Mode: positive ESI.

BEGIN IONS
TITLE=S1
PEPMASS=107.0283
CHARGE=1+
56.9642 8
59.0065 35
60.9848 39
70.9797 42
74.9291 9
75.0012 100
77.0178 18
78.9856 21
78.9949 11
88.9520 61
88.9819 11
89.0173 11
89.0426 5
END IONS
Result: Mass differences fit H2O to 89.0173, CH2O to 77.0178, CH4O to 75.0012. Retention time: 0.1 min.

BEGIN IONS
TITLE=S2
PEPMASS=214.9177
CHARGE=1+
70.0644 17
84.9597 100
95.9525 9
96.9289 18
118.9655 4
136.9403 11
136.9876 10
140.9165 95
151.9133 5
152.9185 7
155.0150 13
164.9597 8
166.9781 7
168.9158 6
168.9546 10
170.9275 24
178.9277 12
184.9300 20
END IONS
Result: Likely inorganic or metal-containing ion. Retention time: 0.1 min.

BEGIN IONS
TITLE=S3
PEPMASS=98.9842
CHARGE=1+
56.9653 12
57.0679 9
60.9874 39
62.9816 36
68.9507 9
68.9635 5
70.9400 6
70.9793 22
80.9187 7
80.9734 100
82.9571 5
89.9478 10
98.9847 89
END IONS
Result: Likely inorganic or metal-containing ion. Retention time: 0.1 min.

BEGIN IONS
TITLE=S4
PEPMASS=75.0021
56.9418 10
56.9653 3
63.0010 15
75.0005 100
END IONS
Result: Likely inorganic or metal-containing ion. Retention time: 0.2 min.

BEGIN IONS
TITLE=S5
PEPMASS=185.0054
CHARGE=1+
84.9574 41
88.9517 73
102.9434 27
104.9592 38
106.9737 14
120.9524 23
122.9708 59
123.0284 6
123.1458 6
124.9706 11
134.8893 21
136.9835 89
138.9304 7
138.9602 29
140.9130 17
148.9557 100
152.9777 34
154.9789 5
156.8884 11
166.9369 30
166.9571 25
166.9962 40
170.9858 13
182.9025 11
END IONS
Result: Likely inorganic or metal-containing ion. Retention time: 0.2 min.

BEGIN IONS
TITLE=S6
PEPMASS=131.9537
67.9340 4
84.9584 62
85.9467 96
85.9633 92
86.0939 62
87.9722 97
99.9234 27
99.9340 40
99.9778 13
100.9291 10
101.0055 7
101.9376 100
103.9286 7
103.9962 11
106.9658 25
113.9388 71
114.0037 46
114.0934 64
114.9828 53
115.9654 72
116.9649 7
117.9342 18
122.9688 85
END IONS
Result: Likely inorganic or metal-containing ion. A better scan would help confirm this. Retention time: 0.2 min.

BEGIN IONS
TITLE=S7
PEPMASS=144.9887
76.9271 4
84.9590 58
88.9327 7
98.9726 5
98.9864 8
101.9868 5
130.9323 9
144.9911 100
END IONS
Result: Likely inorganic or metal-containing ion. Retention time: 0.2 min.

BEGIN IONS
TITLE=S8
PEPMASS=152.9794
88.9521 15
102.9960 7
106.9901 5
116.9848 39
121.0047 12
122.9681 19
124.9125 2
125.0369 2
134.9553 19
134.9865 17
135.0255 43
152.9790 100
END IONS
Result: Likely inorganic or metal-containing ion. Retention time: 0.2 min.

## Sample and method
Sample origin: Mus musculus
MS platform: 6545 Q-TOF LC/MS
Preparation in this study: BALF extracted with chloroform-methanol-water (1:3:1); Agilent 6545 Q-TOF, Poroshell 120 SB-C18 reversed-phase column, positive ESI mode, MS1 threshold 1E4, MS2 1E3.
Treatment: ARDS, engineered EVs (IL4)
Extract: chloroform-methanol-water (1:3:1)
Material: bronchoalveolar lavage fluid
Latitude and longitude as deposited: 40.00 N, 83.02 W
Health: ARDS
Title: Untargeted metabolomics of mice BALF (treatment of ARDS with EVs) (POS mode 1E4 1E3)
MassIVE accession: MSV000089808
